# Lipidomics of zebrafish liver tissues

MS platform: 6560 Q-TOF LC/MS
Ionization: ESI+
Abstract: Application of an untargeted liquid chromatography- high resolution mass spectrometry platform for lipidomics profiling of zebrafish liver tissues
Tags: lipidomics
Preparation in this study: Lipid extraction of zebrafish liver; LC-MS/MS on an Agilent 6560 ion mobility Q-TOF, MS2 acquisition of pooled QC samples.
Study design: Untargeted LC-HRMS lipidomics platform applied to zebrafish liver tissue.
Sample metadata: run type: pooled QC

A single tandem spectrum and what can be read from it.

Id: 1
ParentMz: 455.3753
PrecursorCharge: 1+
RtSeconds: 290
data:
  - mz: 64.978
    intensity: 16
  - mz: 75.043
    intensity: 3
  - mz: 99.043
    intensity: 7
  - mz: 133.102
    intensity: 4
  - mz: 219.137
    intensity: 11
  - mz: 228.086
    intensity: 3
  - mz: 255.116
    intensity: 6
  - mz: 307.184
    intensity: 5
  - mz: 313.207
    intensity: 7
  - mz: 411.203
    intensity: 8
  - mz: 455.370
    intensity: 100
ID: Low-mass fragments fit 133.102 C10H13+, 75.043 C3H7O2+. Formula: undetermined. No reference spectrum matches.
